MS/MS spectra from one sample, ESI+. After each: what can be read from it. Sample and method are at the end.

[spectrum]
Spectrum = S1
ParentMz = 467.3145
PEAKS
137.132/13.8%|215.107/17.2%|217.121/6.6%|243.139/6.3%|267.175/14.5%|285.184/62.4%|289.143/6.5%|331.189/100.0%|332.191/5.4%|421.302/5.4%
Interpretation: Likely formula C30H42O4 ([M+H]+, ion C30H43O4+). Estimated probability 0.81. Retention time: 8.2 min.
Peak formulas, by exact mass: m/z 137.132 C10H17+; m/z 215.107 C14H15O2+; m/z 217.121 C14H17O2+; m/z 243.139 C16H19O2+; m/z 267.175 C19H23O+; m/z 285.184 C19H25O2+; m/z 289.143 C17H21O4+; m/z 331.189 C20H27O4+

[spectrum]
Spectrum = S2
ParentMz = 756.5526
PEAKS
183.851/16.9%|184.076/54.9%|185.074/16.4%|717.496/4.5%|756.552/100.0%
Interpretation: Likely formula C42H78NO8P ([M+H]+, ion C42H79NO8P+). Likely class: Glycerophospholipids. Estimated probability 0.88. Retention time: 8.8 min.
Peak formulas, by exact mass: m/z 184.076 C12H10NO+; m/z 756.552 precursor

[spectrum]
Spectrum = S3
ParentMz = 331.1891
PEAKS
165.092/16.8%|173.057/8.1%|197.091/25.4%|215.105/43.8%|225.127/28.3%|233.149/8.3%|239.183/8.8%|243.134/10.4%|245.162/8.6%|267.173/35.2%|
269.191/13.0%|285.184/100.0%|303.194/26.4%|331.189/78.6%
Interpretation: [M+H]+ of C20H26O4; a weak lead is Carnosol, CC(C)c1cc2c(c(O)c1O)C13CCCC(C)(C)C1CC2OC3=O or something close to it. Likely class: Prenol lipids. Estimated probability 0.56. Retention time: 8.0 min.
Peak formulas, by exact mass: m/z 215.105 C14H15O2+; m/z 225.127 C16H17O+; m/z 267.173 C19H23O+ loss of CH2O2 + H2O; m/z 269.191 C19H25O+ loss of CH2O3; m/z 285.184 C19H25O2+ loss of CH2O2; m/z 303.194 C19H27O3+ loss of CO; m/z 331.189 precursor
Structure candidates for C20H26O4 [M+H]+, most likely first: Carnosol, CC(C)c1cc2c(c(O)c1O)C13CCCC(C)(C)C1CC2OC3=O: 36%; CC(C)c1cc(O)c2c(c1O)C1CC3C(C)(C)CCCC23C(=O)O1: 6%; none of these: 58%

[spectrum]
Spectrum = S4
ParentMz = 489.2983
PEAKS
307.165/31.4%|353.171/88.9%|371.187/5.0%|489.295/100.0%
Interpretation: Likely formula C30H42O4 ([M+Na]+, ion C30H42NaO4+). This ion alone may not settle the call. Estimated probability 0.79. Retention time: 8.2 min.
Peak formulas, by exact mass: m/z 307.165 C19H24NaO2+; m/z 489.295 precursor

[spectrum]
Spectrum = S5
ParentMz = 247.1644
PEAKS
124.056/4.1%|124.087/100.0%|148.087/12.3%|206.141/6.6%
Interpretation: Best ion formula, uncertain: C12H19N6+. A better scan would help confirm this. Estimated probability 0.65. Retention time: 7.8 min.
Peak formulas, by exact mass: m/z 124.087 C6H10N3+; m/z 148.087 C8H10N3+ loss of C4H9N3; m/z 206.141 C10H16N5+ loss of C2H3N

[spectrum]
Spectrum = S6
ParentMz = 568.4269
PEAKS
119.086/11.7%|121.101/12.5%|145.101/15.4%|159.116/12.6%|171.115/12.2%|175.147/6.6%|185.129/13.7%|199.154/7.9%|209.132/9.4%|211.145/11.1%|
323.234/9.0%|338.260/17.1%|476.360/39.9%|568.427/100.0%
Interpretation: Small ions: 145.101 C11H13+, 121.101 C9H13+. Retention time: 8.3 min.

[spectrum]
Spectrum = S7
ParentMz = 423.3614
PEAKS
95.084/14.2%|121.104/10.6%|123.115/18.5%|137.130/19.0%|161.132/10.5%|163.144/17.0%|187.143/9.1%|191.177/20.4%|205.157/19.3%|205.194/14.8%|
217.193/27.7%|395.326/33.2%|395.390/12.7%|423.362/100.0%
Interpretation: Best ion formula, uncertain: C30H47O+. Estimated probability 0.80. Retention time: 8.1 min.
Peak formulas, by exact mass: m/z 95.084 C7H11+; m/z 123.115 C9H15+; m/z 161.132 C12H17+; m/z 191.177 C14H23+; m/z 205.157 C14H21O+; m/z 205.194 C15H25+; m/z 217.193 C16H25+; m/z 395.326 C28H43O+ loss of C2H4; m/z 423.362 precursor

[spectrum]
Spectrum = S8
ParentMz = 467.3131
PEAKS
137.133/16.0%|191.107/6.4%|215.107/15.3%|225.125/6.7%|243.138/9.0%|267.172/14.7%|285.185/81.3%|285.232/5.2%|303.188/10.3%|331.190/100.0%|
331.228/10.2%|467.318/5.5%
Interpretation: Likely formula C30H42O4 ([M+H]+, ion C30H43O4+). Estimated probability 0.82. Retention time: 8.1 min.
Peak formulas, by exact mass: m/z 137.133 C10H17+; m/z 191.107 C12H15O2+; m/z 215.107 C14H15O2+; m/z 225.125 C16H17O+; m/z 243.138 C16H19O2+; m/z 267.172 C19H23O+; m/z 285.185 C19H25O2+; m/z 331.190 C20H27O4+; m/z 331.228 C21H31O3+; m/z 467.318 precursor

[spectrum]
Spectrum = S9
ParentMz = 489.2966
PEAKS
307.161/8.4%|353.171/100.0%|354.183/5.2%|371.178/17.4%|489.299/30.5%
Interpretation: Likely formula C30H42O4 ([M+Na]+, ion C30H42NaO4+). This ion alone may not settle the call. Estimated probability 0.74. Retention time: 8.0 min.

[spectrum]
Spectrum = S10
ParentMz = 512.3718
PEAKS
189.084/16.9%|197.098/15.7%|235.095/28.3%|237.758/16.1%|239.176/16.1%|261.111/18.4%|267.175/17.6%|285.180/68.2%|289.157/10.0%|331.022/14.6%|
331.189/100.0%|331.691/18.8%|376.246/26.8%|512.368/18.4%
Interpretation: Best ion formula, uncertain: C32H50NO4+. A better scan would help confirm this. Estimated probability 0.75. Retention time: 8.1 min.
Peak formulas, by exact mass: m/z 235.095 C13H15O4+; m/z 261.111 C15H17O4+; m/z 267.175 C19H23O+; m/z 331.189 C20H27O4+; m/z 376.246 C22H34NO4+; m/z 512.368 precursor

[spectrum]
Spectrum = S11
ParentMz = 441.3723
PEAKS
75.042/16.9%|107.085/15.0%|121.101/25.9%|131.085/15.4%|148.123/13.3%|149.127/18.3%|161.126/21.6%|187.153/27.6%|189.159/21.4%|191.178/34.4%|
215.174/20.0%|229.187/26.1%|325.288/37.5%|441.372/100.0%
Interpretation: Best ion formula, uncertain: C30H49O2+. Retention time: 7.7 min.

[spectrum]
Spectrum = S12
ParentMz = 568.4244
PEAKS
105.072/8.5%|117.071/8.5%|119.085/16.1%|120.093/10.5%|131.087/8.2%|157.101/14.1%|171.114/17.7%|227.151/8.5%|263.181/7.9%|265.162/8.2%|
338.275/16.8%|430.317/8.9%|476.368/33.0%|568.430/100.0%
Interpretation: Small ions: 157.101 C12H13+, 119.085 C9H11+. Retention time: 8.3 min.

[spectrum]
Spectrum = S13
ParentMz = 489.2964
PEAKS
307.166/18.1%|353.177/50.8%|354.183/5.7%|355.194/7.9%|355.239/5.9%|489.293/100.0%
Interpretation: Likely formula C30H42O4 ([M+Na]+, ion C30H42NaO4+). This ion alone may not settle the call. Estimated probability 0.77. Retention time: 8.0 min.
Peak formulas, by exact mass: m/z 353.177 C22H25O4+; m/z 489.293 precursor

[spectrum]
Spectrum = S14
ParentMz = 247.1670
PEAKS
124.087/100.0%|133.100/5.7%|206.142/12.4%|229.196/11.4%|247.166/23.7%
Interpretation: The ion is C12H19N6+. A better scan would help confirm this. Estimated probability 0.97. Retention time: 7.7 min.
Peak formulas, by exact mass: m/z 124.087 C6H10N3+; m/z 247.166 precursor

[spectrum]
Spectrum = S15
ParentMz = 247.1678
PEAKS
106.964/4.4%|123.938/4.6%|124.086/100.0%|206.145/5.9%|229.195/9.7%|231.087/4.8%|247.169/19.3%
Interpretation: The ion is C12H19N6+. A better scan would help confirm this. Estimated probability 0.97. Retention time: 7.8 min.
Peak formulas, by exact mass: m/z 124.086 C6H10N3+

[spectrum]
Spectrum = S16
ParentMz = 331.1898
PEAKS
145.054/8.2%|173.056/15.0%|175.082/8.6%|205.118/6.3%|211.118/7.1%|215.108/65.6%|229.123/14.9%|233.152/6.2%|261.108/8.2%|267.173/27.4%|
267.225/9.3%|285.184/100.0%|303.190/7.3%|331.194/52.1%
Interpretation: Neutral losses: CH2O2 to 285.184, CH2O2 + H2O to 267.173. Retention time: 8.0 min.

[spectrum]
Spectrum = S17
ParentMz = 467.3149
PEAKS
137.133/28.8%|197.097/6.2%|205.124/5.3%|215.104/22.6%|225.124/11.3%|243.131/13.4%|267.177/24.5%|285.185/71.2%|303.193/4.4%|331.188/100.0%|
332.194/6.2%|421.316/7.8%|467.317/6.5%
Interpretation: Best ion formula, uncertain: C30H43O4+. A better scan would help confirm this. Estimated probability 0.73. Retention time: 8.1 min.
Peak formulas, by exact mass: m/z 137.133 C10H17+; m/z 197.097 C14H13O+; m/z 285.185 C19H25O2+; m/z 303.193 C19H27O3+; m/z 331.188 C20H27O4+; m/z 467.317 precursor

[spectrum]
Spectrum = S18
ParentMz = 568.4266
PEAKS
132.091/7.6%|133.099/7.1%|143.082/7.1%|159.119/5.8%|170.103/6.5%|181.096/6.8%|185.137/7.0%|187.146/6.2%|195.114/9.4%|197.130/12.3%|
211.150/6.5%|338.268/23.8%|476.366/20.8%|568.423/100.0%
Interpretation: Unassigned. Retention time: 8.4 min.

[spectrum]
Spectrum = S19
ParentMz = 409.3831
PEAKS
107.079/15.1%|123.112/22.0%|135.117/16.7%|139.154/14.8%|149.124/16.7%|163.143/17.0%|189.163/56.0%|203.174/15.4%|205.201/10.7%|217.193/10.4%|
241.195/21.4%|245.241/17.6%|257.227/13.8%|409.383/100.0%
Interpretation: The ion is C30H49+. A better scan would help confirm this. Retention time: 7.8 min.

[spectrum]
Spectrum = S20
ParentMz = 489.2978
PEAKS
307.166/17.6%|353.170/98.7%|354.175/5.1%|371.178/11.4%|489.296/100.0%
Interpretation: Likely formula C30H42O4 ([M+Na]+, ion C30H42NaO4+). This ion alone may not settle the call. Estimated probability 0.79. Retention time: 8.1 min.
Peak formulas, by exact mass: m/z 353.170 C20H26NaO4+; m/z 489.296 precursor

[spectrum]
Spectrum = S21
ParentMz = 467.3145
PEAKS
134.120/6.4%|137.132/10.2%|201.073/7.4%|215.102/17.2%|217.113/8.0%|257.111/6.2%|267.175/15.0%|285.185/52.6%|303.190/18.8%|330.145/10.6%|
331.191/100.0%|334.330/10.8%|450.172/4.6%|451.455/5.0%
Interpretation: Best ion formula, uncertain: C30H43O4+. A better scan would help confirm this. Estimated probability 0.70. Retention time: 8.0 min.
Peak formulas, by exact mass: m/z 137.132 C10H17+; m/z 267.175 C19H23O+; m/z 285.185 C19H25O2+; m/z 331.191 C20H27O4+

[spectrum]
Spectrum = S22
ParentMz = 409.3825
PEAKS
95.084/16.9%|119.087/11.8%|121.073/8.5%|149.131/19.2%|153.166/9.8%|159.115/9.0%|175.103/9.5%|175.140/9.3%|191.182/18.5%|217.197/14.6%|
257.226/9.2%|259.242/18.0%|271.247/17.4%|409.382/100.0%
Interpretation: Best ion formula, uncertain: C30H49+. Retention time: 7.9 min.

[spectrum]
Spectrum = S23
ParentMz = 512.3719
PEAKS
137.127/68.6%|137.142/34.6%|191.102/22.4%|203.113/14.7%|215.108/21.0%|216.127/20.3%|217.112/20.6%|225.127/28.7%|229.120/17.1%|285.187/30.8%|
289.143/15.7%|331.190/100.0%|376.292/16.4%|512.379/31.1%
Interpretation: Best ion formula, uncertain: C32H50NO4+. A better scan would help confirm this. Estimated probability 0.75. Retention time: 8.1 min.
Peak formulas, by exact mass: m/z 215.108 C14H15O2+; m/z 225.127 C16H17O+; m/z 229.120 C15H17O2+; m/z 285.187 C19H25O2+; m/z 289.143 C17H21O4+; m/z 331.190 C20H27O4+

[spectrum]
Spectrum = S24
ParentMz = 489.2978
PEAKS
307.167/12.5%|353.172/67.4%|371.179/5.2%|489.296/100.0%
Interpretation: Likely formula C30H42O4 ([M+Na]+, ion C30H42NaO4+). This ion alone may not settle the call. Estimated probability 0.79. Retention time: 8.1 min.

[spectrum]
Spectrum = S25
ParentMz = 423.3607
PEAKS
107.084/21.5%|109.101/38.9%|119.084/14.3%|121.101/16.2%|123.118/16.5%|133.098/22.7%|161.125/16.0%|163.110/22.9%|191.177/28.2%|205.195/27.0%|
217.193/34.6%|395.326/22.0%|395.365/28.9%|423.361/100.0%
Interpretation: Best ion formula, uncertain: C30H47O+. Retention time: 8.1 min.

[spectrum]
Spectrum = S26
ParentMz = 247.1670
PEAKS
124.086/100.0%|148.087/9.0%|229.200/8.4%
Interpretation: The ion is C12H19N6+. A better scan would help confirm this. Estimated probability 0.96. Retention time: 7.7 min.
Peak formulas, by exact mass: m/z 124.086 C6H10N3+; m/z 148.087 C8H10N3+ loss of C4H9N3

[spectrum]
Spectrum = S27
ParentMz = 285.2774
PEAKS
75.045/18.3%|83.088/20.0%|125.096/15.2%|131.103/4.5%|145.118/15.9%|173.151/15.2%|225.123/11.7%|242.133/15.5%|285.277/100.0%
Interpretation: Best ion formula, uncertain: C18H37O2+. A better scan would help confirm this. Retention time: 8.2 min.

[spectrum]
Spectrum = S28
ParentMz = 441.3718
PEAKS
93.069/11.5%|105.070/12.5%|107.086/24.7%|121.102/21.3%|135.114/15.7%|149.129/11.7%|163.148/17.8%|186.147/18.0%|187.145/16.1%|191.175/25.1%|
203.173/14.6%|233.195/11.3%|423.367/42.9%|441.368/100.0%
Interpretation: The ion is C30H49O2+. Retention time: 7.9 min.

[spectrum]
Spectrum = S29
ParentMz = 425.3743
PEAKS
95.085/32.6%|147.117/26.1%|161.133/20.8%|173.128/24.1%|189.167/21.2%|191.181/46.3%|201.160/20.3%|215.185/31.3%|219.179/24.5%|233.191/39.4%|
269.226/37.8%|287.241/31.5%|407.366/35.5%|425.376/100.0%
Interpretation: Best ion formula, uncertain: C30H49O+. Retention time: 7.8 min.

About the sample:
Organism: Rosmarinus officinalis
MS platform: Maxis II qTOF
Setting: plant zone 2
Method: Maxis II qTOF
Material: leaf
Dataset: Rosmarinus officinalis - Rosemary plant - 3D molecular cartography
Keywords: Rosmary, 3d molecular cartography
Accession: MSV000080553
